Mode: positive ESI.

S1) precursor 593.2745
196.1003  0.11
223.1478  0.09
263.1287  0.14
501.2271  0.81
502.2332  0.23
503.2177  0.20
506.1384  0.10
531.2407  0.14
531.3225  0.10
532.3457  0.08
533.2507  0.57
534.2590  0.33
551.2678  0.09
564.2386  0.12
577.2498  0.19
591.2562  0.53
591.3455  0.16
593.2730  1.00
Tentative composition C35H37N4O5+. A better scan would help confirm this. Observed at 516 s.

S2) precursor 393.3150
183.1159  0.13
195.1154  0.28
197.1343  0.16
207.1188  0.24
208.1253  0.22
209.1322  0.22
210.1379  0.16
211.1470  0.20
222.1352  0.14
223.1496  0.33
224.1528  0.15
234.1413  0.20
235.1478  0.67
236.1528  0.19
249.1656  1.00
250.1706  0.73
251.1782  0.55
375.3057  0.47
Tentative composition C28H41O+. A better scan would help confirm this. Confidence 0.89. Observed at 526 s.
Assigned peaks: 375.3057: C28H39+ loss of H2O; 251.1782: C19H23+; 250.1706: C19H22+•; 235.1478: C18H19+; 211.1470: C16H19+; 209.1322: C16H17+; 208.1253: C16H16+•; 183.1159: C14H15+
Candidates, with the chance of each: Citreoanthrasteroide B, Cc1c2c(cc3c1CC(O)CC3)C1CCC(C(C)C=CC(C)C(C)C)C1(C)C=C2 as [M+H]+ 0.15; ergosta-7,9(11),22-trien-3beta,5beta,6beta-triol, CC(C)C(C)C=CC(C)C1CCC2C3=CC(O)C4(O)CC(O)CCC4(C)C3=CCC21C as [M+H-2H2O]+ 0.07; something else 0.78

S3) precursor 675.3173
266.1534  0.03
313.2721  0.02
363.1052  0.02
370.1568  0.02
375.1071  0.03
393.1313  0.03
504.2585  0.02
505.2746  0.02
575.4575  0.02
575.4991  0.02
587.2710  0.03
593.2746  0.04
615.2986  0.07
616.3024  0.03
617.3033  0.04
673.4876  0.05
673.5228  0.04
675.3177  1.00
Tentative composition C40H43N4O6+. A better scan would help confirm this. Confidence 0.80. Observed at 538 s.
Assigned peaks: 675.3177: C40H43N4O6+ (precursor); 617.3033: C39H41N2O5+ loss of CH2N2O; 615.2986: C38H39N4O4+ loss of C2H4O2; 593.2746: C35H37N4O5+ loss of C5H6O; 505.2746: C35H37O3+; 375.1071: C20H15N4O4+; 370.1568: C25H22O3+•; 266.1534: C18H20NO+

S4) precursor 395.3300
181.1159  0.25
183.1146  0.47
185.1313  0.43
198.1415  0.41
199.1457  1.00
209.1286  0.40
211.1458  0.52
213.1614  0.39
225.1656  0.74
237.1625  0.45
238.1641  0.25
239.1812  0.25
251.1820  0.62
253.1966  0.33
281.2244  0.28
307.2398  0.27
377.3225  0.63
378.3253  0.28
Tentative composition C28H43O+. A better scan would help confirm this. Much of the strong signal is not assigned to this ion. Observed at 519 s.

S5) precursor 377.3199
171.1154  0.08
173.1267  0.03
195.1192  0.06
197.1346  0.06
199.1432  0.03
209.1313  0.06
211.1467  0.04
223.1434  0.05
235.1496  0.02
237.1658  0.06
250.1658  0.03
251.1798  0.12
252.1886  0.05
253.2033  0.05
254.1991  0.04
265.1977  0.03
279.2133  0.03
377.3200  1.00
Tentative composition C28H41+. Observed at 535 s.

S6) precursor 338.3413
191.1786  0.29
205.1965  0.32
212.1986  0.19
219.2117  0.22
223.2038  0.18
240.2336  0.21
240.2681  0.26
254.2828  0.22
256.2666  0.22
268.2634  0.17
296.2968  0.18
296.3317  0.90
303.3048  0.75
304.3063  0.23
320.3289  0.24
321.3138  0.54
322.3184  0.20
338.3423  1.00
Ion formula C22H44NO+; adduct and structure open. A better scan would help confirm this. Observed at 554 s.

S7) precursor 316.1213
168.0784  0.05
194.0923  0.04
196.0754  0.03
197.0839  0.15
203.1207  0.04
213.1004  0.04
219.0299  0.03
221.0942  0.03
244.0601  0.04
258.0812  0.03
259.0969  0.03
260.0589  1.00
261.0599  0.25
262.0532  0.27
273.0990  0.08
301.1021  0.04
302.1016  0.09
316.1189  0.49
Tentatively Bumetrizole, Cc1cc(-n2nc3ccc(Cl)cc3n2)c(O)c(C(C)(C)C)c1 (C17H18ClN3O, [M+H]+). A better scan would help confirm this. Confidence 0.58. Observed at 542 s.
Assigned peaks: 316.1189: C17H19ClN3O+ (precursor); 260.0589: C13H11ClN3O+ loss of C4H8; 197.0839: C10H14ClN2+
Candidates for C17H18ClN3O [M+H]+, with the chance of each: Bumetrizole, Cc1cc(-n2nc3ccc(Cl)cc3n2)c(O)c(C(C)(C)C)c1 0.58; something else 0.42

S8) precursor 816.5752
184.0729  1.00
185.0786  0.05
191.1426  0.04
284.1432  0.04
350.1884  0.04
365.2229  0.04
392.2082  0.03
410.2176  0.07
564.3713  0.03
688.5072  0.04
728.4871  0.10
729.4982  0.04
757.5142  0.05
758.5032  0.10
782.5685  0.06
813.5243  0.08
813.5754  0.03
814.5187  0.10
A weak lead: PC 36:3;O2, C44H82NO10P, [M+H]+. Confidence 0.57. Observed at 545 s.
Assigned peaks: 728.4871: C39H71NO9P+ loss of C5H12O; 410.2176: C21H32NO7+; 184.0729: C5H15NO4P+

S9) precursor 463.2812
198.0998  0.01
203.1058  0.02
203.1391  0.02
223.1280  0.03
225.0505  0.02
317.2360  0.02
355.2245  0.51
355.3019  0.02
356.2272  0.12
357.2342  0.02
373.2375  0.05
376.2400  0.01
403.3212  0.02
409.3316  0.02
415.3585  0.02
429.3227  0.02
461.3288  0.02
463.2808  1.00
Tentative composition C28H40NaO4+. A better scan would help confirm this. Confidence 0.77. Observed at 512 s.
Assigned peaks: 463.2808: C28H40NaO4+ (precursor); 373.2375: C23H33O4+ loss of C5H7Na; 355.2245: C21H32NaO3+
Candidates for C28H40O4 [M+Na]+, with the chance of each: Jiangxienone, CC(C)C(C)C=CC(C)C1CCC2C(=CC(=O)OC3(C)CCC=CC3=O)C(=O)CCC21C 0.15; something else 0.85

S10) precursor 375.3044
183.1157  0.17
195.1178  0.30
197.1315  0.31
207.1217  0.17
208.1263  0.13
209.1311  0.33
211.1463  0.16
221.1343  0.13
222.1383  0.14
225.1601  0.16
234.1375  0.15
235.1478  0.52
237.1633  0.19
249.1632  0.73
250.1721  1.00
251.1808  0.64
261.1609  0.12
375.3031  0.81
Tentative composition C28H39+. A better scan would help confirm this. Confidence 0.76. Observed at 524 s.
Assigned peaks: 375.3031: C28H39+ (precursor); 250.1721: C19H22+•; 249.1632: C19H21+; 237.1633: C18H21+; 235.1478: C18H19+; 197.1315: C15H17+; 183.1157: C14H15+

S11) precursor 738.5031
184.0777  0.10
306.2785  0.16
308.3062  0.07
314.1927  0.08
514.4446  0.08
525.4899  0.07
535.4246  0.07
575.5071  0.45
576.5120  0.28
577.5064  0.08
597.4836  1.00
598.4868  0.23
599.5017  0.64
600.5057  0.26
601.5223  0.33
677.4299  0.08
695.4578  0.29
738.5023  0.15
Tentative composition C39H74NNaO8P+. Class: Glycerophospholipids. Confidence 0.74. Observed at 513 s.
Assigned peaks: 738.5023: C39H74NNaO8P+ (precursor); 599.5017: C37H68NaO4+; 597.4836: C37H66NaO4+; 535.4246: C31H61NaO3P+; 514.4446: C30H60NO5+; 314.1927: C14H29NNaO5+; 306.2785: C20H36NO+

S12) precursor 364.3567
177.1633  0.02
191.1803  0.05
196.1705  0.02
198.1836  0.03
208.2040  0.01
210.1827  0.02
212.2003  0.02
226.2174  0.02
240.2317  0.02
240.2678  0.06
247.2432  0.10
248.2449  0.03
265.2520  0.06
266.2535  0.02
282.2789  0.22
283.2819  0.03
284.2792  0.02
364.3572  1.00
C24H46NO+; most likely C24H45NO as [M+H]+. No structure assigned. A better scan would help confirm this. Confidence 0.73. Observed at 553 s.
Assigned peaks: 364.3572: C24H46NO+ (precursor); 282.2789: C18H36NO+ loss of C6H10; 265.2520: C18H33O+ loss of C6H13N; 240.2678: C16H34N+; 240.2317: C15H30NO+; 226.2174: C14H28NO+; 212.2003: C13H26NO+; 177.1633: C13H21+

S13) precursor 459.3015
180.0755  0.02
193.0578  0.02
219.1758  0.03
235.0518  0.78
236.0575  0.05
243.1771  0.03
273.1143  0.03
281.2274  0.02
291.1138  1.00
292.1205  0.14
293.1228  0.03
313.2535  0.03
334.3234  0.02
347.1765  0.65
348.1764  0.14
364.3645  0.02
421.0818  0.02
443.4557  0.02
C28H44O3P+; most likely C28H43O3P as [M+H]+. No structure assigned. Class: Benzene and substituted derivatives. Confidence 0.89. Observed at 565 s.
Assigned peaks: 347.1765: C20H28O3P+; 291.1138: C16H20O3P+; 235.0518: C12H12O3P+
Candidates for C28H43O3P [M+H]+, with the chance of each: bis(2,4-ditert-butylphenyl) hydrogen phosphite, CC(C)(C)c1ccc(OP(O)Oc2ccc(C(C)(C)C)cc2C(C)(C)C)c(C(C)(C)C)c1 0.49; bis(3,5-ditert-butylphenyl) hydrogen phosphite, CC(C)(C)c1cc(OP(O)Oc2cc(C(C)(C)C)cc(C(C)(C)C)c2)cc(C(C)(C)C)c1 0.03; bis(3,4-ditert-butylphenyl) hydrogen phosphite, CC(C)(C)c1ccc(OP(O)Oc2ccc(C(C)(C)C)c(C(C)(C)C)c2)cc1C(C)(C)C 0.03; something else 0.45

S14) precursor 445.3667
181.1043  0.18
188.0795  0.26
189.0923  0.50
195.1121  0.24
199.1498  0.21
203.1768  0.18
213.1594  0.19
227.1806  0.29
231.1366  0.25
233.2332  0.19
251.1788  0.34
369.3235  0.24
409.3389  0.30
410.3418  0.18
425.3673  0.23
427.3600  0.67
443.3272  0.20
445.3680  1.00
Tentative composition C29H49O3+. Observed at 509 s.

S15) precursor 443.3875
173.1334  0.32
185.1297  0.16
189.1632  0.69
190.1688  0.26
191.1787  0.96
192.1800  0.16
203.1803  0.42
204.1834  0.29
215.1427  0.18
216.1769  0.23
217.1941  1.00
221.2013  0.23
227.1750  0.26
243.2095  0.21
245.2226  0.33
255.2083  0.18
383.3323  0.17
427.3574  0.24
Ion formula C30H51O2+; adduct and structure open. Observed at 518 s.

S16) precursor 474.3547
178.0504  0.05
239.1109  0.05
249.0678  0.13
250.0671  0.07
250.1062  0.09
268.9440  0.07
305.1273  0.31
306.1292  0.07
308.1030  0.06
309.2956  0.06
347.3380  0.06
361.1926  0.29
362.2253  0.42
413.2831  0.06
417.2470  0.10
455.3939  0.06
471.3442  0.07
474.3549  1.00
Tentative composition C29H48NO4+. A better scan would help confirm this. Observed at 559 s.

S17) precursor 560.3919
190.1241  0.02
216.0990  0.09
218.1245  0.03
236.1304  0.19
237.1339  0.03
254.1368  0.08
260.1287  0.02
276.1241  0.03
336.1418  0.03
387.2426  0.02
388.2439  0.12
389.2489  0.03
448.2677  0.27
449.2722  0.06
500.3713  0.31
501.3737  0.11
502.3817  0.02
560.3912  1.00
C31H55NNaO6+; most likely C31H55NO6 as [M+Na]+. No structure assigned. Confidence 0.80. Observed at 556 s.
Assigned peaks: 560.3912: C31H55NNaO6+ (precursor); 500.3713: C29H51NNaO4+ loss of C2H4O2; 448.2677: C23H39NNaO6+; 388.2439: C21H35NNaO4+; 336.1418: C15H23NNaO6+; 260.1287: C15H18NO3+; 254.1368: C11H21NNaO4+; 216.0990: C11H15NNaO2+

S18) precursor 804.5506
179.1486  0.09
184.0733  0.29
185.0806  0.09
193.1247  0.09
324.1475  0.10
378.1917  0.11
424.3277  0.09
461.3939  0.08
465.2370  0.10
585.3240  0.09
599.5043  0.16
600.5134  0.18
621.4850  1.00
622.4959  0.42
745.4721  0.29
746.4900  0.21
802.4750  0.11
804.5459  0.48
C44H80NNaO8P+; most likely C44H80NO8P as [M+Na]+. No structure assigned. Class: Glycerophospholipids. Confidence 0.87. Observed at 540 s.
Assigned peaks: 804.5459: C44H80NNaO8P+ (precursor); 599.5043: C39H67O4+; 465.2370: C23H39NaO6P+; 461.3939: C28H54NaO3+; 185.0806: C9H13O4+

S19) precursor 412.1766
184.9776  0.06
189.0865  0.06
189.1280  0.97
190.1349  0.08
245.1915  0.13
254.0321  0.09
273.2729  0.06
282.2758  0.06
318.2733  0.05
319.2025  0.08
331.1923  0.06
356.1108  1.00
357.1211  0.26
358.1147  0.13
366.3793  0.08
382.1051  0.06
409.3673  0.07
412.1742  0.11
Likely metal adduct ion. Confidence 0.54. Observed at 542 s.

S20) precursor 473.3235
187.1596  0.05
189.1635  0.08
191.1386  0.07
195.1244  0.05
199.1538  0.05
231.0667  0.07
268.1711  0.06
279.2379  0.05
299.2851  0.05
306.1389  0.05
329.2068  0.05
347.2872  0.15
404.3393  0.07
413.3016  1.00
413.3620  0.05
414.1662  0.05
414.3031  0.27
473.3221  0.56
Tentative composition C27H46NaO5+. Confidence 0.55. Observed at 527 s.
Assigned peaks: 473.3221: C27H46NaO5+ (precursor); 413.3016: C25H42NaO3+ loss of C2H4O2; 329.2068: C19H30NaO3+; 189.1635: C14H21+

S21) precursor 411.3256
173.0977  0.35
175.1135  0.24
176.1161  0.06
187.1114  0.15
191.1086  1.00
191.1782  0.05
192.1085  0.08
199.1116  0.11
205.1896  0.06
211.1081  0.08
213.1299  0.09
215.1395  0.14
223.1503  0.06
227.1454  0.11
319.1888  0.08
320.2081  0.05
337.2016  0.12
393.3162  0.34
Ion formula C28H43O2+; adduct and structure open. Much of the strong signal is not assigned to this ion. Observed at 510 s.

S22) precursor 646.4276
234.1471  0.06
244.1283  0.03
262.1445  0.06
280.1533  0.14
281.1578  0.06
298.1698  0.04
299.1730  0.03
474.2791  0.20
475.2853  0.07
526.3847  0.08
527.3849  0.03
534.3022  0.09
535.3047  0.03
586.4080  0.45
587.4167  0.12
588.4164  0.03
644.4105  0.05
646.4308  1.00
Tentative composition C35H61NNaO8+. Confidence 0.69. Observed at 553 s.
Assigned peaks: 646.4308: C35H61NNaO8+ (precursor); 586.4080: C33H57NNaO6+ loss of C2H4O2; 534.3022: C27H45NNaO8+; 526.3847: C31H53NNaO4+; 280.1533: C15H22NO4+; 262.1445: C15H20NO3+; 234.1471: C12H21NNaO2+

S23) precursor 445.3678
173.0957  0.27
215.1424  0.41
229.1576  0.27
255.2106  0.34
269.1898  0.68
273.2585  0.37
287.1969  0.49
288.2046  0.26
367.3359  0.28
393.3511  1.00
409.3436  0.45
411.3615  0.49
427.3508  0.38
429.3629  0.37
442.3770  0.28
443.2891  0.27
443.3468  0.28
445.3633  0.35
Tentative composition C29H49O3+. Observed at 549 s.

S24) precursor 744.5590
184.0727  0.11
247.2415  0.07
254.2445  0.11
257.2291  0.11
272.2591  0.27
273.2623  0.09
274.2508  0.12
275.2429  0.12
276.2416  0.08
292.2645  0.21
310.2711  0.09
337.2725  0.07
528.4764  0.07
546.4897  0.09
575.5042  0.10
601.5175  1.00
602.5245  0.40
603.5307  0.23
Probably HexCer 35:2;O4, C41H77NO10, as [M+H]+. A better scan would help confirm this. Confidence 0.82. Observed at 521 s.
Assigned peaks: 602.5245: C39H70O4+•; 601.5175: C39H69O4+; 575.5042: C37H67O4+; 546.4897: C35H64NO3+; 337.2725: C21H37O3+; 292.2645: C19H34NO+; 272.2591: C16H34NO2+; 247.2415: C18H31+; 184.0727: C9H12O4+•

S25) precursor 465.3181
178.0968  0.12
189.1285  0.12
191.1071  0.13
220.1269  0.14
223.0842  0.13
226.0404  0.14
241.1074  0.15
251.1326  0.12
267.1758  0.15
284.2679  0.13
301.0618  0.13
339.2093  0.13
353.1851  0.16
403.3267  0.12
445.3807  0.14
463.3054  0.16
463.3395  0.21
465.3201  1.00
Tentative composition C25H46NaO6+. A better scan would help confirm this. Observed at 542 s.

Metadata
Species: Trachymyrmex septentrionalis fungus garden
MS platform: maXis
Study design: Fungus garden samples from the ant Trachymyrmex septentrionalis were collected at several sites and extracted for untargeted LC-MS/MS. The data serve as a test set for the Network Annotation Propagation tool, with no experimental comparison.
Sample metadata: method: C18 reversed phase, ESI, maXis Q-TOF; extract: dichloromethane/methanol; material: fungus garden
Title: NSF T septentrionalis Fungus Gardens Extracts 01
